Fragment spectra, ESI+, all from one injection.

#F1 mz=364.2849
346.2615:1.000 | 290.2121:0.999 "C18H28NO2+ (C4H10O lost)" | 123.1173:0.916 "C9H15+" | 149.0597:0.879 "C9H9O2+" | 291.2130:0.630 | 331.2360:0.376 | 203.1064:0.372 | 347.2575:0.337 "C22H35O3+ (NH3 lost)" | 106.9169:0.312 | 123.0808:0.299 "C8H11O+" | 109.1007:0.299 "C8H13+" | 124.1181:0.295 | 140.1438:0.293 "C9H18N+" | 229.1440:0.277
Annotation?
Composition C22H38NO3+; not identified further. A better scan would help confirm this. Confidence 0.92. RT 12.1 min.

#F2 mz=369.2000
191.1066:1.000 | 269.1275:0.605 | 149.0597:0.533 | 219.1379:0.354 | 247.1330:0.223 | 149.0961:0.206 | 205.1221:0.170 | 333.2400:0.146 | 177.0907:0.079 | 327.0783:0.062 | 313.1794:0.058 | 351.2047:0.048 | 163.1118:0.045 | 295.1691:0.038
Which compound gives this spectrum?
Tentative formulas, best first: C18H29N2O6+ (82% of fragment height). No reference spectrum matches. RT 14.0 min.

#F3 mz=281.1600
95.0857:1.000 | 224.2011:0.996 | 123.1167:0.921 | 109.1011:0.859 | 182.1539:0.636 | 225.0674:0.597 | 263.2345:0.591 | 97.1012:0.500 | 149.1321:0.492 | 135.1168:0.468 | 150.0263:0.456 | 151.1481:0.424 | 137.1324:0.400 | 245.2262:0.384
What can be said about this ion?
Low-mass fragments fit 149.1321 C11H17+, 97.1012 C7H13+. No formula scored well. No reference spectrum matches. RT 14.6 min.

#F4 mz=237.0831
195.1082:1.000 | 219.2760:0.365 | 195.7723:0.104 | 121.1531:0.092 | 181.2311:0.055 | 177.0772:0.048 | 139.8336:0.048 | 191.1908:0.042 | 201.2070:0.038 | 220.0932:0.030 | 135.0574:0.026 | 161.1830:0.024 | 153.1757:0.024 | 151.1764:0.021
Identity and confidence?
Reads as calcium adduct ion (CaC8H21O3S+). A better scan would help confirm this. Confidence 0.91. RT 12.8 min.

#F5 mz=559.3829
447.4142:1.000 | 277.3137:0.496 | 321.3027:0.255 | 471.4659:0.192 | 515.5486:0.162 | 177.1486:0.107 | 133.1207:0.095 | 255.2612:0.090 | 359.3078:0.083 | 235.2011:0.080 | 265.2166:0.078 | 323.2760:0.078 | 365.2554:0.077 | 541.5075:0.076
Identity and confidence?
Composition C30H55O9+; not identified further. A better scan would help confirm this. Much of the strong signal is not assigned to this ion. RT 14.4 min.

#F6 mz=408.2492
390.2390:1.000 "C21H32N3O4+ (H2O lost)" | 306.1814:0.938 "C16H24N3O3+" | 408.2492:0.716 "precursor" | 324.1921:0.666 "C16H26N3O4+ (C5H8O lost)" | 372.2283:0.458 "C21H30N3O3+ (2 H2O lost)" | 223.1077:0.373 "C11H15N2O3+" | 222.1237:0.185 "C11H16N3O2+" | 307.1655:0.069 "C16H23N2O4+" | 323.1816:0.020
What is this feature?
Ion formula probably C21H34N3O5+. Confidence 0.83. RT 14.4 min.

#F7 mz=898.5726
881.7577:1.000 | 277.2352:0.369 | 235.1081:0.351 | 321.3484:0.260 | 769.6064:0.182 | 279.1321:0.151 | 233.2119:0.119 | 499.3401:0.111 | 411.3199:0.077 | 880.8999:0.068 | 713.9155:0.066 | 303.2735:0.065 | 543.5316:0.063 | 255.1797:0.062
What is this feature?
Composition C44H84NO17+; not identified further. A better scan would help confirm this. Much of the strong signal is not assigned to this ion. RT 14.5 min.

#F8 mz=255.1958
109.1013:1.000 "C8H13+" | 195.1378:0.968 "C12H19O2+ (C3H8O lost)" | 123.1169:0.677 "C9H15+" | 195.1853:0.675 | 95.0857:0.576 "C7H11+" | 121.1012:0.535 "C9H13+" | 135.1168:0.494 "C10H15+" | 154.1591:0.456 | 149.1326:0.446 "C11H17+" | 237.1844:0.400 "C15H25O2+ (H2O lost)" | 140.1434:0.382 | 107.0856:0.366 "C8H11+" | 105.0699:0.354 "C8H9+" | 91.0543:0.341 "C7H7+"
Identity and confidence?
C15H27O3+; most likely C15H26O3 as [M+H]+. No structure assigned. Confidence 0.88. RT 12.4 min.

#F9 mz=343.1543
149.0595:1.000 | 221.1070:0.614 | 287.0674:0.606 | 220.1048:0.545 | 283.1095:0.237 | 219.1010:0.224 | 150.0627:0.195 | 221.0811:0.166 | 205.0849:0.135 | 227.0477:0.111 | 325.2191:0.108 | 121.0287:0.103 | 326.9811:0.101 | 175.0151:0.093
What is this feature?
Reads as calcium adduct ion (CaC14H27N2O5+). Confidence 0.51. RT 12.4 min.

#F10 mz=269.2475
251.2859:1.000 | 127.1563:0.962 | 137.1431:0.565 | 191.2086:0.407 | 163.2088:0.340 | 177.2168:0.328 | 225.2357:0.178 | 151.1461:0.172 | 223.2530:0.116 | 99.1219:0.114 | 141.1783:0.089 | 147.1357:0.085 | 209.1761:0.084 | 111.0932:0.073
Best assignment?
Composition C17H33O2+; not identified further. A better scan would help confirm this. Much of the strong signal is not assigned to this ion. RT 13.7 min.

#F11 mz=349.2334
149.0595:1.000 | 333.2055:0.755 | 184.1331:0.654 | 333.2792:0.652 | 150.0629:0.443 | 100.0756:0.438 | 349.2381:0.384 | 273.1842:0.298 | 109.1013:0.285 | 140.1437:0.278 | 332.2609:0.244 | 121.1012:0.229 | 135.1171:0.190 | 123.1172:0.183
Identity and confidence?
Low-mass fragments fit 140.1437 C9H18N+, 135.1171 C10H15+, 123.1172 C9H15+, 121.1012 C9H13+, 109.1013 C8H13+. No formula scored well. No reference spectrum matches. RT 12.2 min.

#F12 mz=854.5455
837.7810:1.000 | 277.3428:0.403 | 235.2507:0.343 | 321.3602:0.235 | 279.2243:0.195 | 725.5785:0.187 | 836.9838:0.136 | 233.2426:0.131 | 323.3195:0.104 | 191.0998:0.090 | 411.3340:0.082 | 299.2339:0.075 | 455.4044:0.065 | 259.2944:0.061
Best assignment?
Composition C42H80NO16+; not identified further. A better scan would help confirm this. Much of the strong signal is not assigned to this ion. RT 14.7 min.

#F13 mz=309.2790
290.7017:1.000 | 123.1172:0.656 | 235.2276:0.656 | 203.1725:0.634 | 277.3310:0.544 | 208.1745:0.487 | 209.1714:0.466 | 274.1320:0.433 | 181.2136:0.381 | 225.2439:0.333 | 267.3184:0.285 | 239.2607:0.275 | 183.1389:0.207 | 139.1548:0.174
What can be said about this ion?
Composition C20H37O2+; not identified further. A better scan would help confirm this. Much of the strong signal is not assigned to this ion. RT 13.4 min.

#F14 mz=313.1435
91.0544:1.000 "C7H7+" | 149.0233:0.529 "C8H5O3+" | 149.0597:0.298 "C9H9O2+" | 149.0963:0.059 "C10H13O+" | 277.2158:0.058 | 109.1014:0.043 "C8H13+" | 135.0807:0.043 "C9H11O+" | 123.1166:0.037 | 121.0283:0.033 | 189.0908:0.032 | 140.1425:0.032 | 95.0859:0.029 | 138.1274:0.021 | 293.7807:0.020
What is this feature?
Likely Benzyl butyl phthalate, CCCCOC(=O)c1ccccc1C(=O)OCc1ccccc1 or a close isomer (C19H20O4, [M+H]+). Likely class: Benzene and substituted derivatives. Confidence 0.71. RT 13.5 min.
Possible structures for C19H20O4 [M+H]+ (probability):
Benzyl butyl phthalate, CCCCOC(=O)c1ccccc1C(=O)OCc1ccccc1 (0.71)
not listed (0.29)

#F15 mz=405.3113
170.1539:1.000 "C10H20NO+" | 169.1767:0.267 | 387.4129:0.149 | 348.4143:0.031 | 347.3704:0.030 | 331.2823:0.024 | 279.3109:0.022
What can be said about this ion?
C24H41N2O3+; most likely C24H40N2O3 as [M+H]+. No structure assigned. Confidence 0.76. RT 13.7 min.

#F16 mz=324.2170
153.0543:1.000 "C8H9O3+" | 209.1165:0.927 "C12H17O3+" | 265.2281:0.835 | 123.1168:0.779 "C9H15+" | 296.2927:0.656 | 247.1695:0.641 "C16H23O2+ (C2H7NO2 lost)" | 306.2498:0.506 | 109.1009:0.372 "C8H13+" | 288.2405:0.325 | 265.1803:0.321 "C16H25O3+ (C2H5NO lost)" | 95.0852:0.313 "C7H11+" | 266.2328:0.306 | 121.1013:0.298 "C9H13+" | 149.0962:0.246 "C10H13O+"
What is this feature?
Ion formula probably C18H30NO4+. Confidence 0.63. RT 14.2 min.

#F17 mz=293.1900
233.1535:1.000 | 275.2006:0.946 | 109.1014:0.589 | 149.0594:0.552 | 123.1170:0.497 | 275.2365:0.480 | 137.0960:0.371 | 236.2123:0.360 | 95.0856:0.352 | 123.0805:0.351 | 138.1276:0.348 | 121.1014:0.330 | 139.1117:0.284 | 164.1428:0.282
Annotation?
Low-mass fragments fit 123.1170 C9H15+, 121.1014 C9H13+, 109.1014 C8H13+, 95.0856 C7H11+. No formula scored well. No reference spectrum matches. RT 12.5 min.

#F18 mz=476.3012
191.1065:1.000 "C12H15O2+" | 135.0804:0.126 "C9H11O+" | 323.1637:0.109 | 173.0961:0.095 "C12H13O+" | 309.2054:0.084 "C18H29O4+" | 458.3650:0.082 | 133.0859:0.060 | 376.2606:0.043 | 100.1120:0.043 | 140.1431:0.040 | 253.1427:0.023
Best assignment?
Ion formula probably C27H42NO6+. Confidence 0.58. RT 13.2 min.
Possible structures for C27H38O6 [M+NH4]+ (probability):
CCCCOCCOCC(O)COc1ccc(C(C)(C)c2ccc(OCC3CO3)cc2)cc1 (0.44)
not listed (0.56)

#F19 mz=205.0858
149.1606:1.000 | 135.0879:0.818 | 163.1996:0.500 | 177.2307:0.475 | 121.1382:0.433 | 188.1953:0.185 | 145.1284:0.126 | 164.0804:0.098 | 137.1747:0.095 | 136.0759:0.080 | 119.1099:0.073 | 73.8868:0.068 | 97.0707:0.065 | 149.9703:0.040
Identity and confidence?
Ion formula probably C12H13O3+. A better scan would help confirm this. Much of the strong signal is not assigned to this ion. RT 13.6 min.

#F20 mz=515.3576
133.0859:1.000 | 277.2162:0.885 "C18H29O2+" | 233.1897:0.787 "C16H25O+" | 121.0648:0.733 "C8H9O+" | 165.0909:0.579 "C10H13O2+" | 147.0804:0.261 "C10H11O+" | 209.1170:0.182 "C12H17O3+" | 177.1119:0.162 | 149.0959:0.081 "C10H13O+" | 163.1116:0.043 "C11H15O+" | 191.1068:0.040 | 259.2054:0.039 | 93.0700:0.036 | 403.2321:0.033
Which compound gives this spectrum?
[M+H]+ of C28H50O8; best candidate, uncertain: CC(C)(C)CC(C)(C)c1ccc(OCCOCCOCCOCCOCCOCCOCCO)cc1. Confidence 0.67. RT 14.6 min.
Possible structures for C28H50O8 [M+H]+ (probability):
CC(C)(C)CC(C)(C)c1ccc(OCCOCCOCCOCCOCCOCCOCCO)cc1 (0.67)
CCCCCCCCc1ccc(OCCOCCOCCOCCOCCOCCOCCO)cc1 (0.03)
not listed (0.30)

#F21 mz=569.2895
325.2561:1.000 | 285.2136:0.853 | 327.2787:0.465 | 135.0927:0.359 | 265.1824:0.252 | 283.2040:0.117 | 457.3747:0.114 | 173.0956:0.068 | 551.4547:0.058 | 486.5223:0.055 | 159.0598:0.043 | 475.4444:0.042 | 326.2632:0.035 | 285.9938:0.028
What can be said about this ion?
Ion formula probably C36H41O6+. A better scan would help confirm this. Much of the strong signal is not assigned to this ion. RT 13.3 min.

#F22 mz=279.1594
149.0233:1.000 "C8H5O3+" | 109.1012:0.458 "C8H13+" | 95.0856:0.379 "C7H11+" | 137.0960:0.373 "C9H13O+" | 149.0596:0.357 "C9H9O2+" | 121.1012:0.320 "C9H13+" | 123.1168:0.248 "C9H15+" | 135.1168:0.197 "C10H15+" | 261.2207:0.192 | 107.0857:0.169 "C8H11+" | 151.1115:0.141 "C10H15O+" | 123.0804:0.136 "C8H11O+" | 139.1115:0.134 "C9H15O+" | 177.1274:0.131 "C12H17O+"
Which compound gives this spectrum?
C16H23O4+; most likely C16H22O4 as [M+H]+. No structure assigned. Likely class: Benzene and substituted derivatives. Confidence 1.00. RT 13.1 min.
Possible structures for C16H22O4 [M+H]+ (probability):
Dibutyl phthalate, CCCCOC(=O)c1ccccc1C(=O)OCCCC (0.17)
Diisobutyl phthalate, CC(C)COC(=O)c1ccccc1C(=O)OCC(C)C (0.06)
not listed (0.77)

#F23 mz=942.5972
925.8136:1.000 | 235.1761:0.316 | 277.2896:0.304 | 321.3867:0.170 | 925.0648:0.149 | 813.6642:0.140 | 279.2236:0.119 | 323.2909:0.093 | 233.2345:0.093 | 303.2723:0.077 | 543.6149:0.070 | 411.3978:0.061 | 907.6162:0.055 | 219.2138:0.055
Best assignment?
Composition C46H88NO18+; not identified further. A better scan would help confirm this. Much of the strong signal is not assigned to this ion. RT 14.4 min.

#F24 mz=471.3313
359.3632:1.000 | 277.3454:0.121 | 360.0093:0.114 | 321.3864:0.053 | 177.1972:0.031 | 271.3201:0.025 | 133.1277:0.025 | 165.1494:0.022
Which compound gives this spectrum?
Composition C26H47O7+; not identified further. A better scan would help confirm this. Much of the strong signal is not assigned to this ion. RT 14.9 min.

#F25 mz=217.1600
217.1585:1.000 "precursor" | 95.0857:0.667 "C7H11+" | 135.0805:0.391 "C9H11O+ (C6H10 lost)" | 161.0961:0.102 "C11H13O+ (C4H8 lost)" | 175.1117:0.069 "C12H15O+ (C3H6 lost)" | 189.0911:0.051 | 149.0962:0.049 "C10H13O+ (C5H8 lost)" | 107.0493:0.043 "C7H7O+" | 189.1274:0.038 "C13H17O+ (C2H4 lost)" | 147.0805:0.029 "C10H11O+ (C5H10 lost)" | 161.0596:0.026 | 133.0650:0.025 | 155.0704:0.022 | 161.1325:0.017
What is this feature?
C15H21O+; most likely C15H20O as [M+H]+. No structure assigned. Confidence 0.85. RT 12.3 min.

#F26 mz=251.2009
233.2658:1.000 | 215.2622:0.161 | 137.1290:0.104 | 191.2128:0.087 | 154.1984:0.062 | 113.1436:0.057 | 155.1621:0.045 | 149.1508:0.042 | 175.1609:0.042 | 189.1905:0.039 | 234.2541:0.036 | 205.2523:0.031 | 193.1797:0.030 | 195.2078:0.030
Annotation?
Composition C16H27O2+; not identified further. A better scan would help confirm this. Much of the strong signal is not assigned to this ion. RT 13.0 min.

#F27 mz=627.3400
184.1684:1.000 "C11H22NO+" | 244.1549:0.998 "C12H22NO4+" | 140.1426:0.965 "C9H18N+" | 326.2323:0.884 "C18H32NO4+" | 133.0858:0.750 | 323.2610:0.687 "C23H33N+•" | 202.1066:0.659 "C9H16NO4+" | 227.2022:0.628 "C14H27O2+" | 526.8214:0.587 | 426.2709:0.560 "C22H38N2O6+•" | 622.3331:0.472 | 269.2018:0.471 "C18H25N2+" | 505.1879:0.434 | 166.9729:0.432
Which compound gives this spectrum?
Ion formula probably C38H47N2O6+. Another ion of the same compound would help confirm this. Confidence 0.60. RT 13.4 min.

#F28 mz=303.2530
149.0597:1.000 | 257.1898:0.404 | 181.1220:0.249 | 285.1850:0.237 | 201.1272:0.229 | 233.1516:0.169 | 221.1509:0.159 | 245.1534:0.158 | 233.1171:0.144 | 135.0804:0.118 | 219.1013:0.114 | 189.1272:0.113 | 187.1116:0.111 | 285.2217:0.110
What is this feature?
Ion formula probably C17H35O4+. A better scan would help confirm this. RT 13.8 min.

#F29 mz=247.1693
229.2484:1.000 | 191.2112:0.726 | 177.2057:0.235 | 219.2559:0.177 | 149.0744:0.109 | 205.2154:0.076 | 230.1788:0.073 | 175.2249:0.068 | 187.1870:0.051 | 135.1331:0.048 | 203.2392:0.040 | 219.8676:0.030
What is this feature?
Composition C16H23O2+; not identified further. A better scan would help confirm this. Much of the strong signal is not assigned to this ion. RT 13.8 min.

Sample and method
Organism or sample type: Homo sapiens
Acquired on: LTQ Orbitrap Velos
Sample: time: 12 h; method: lipidomics LC-MS/MS positive mode, HSS T3 column, LTQ Orbitrap Velos; treatment: mock infection; material: primary human airway epithelial cells
Data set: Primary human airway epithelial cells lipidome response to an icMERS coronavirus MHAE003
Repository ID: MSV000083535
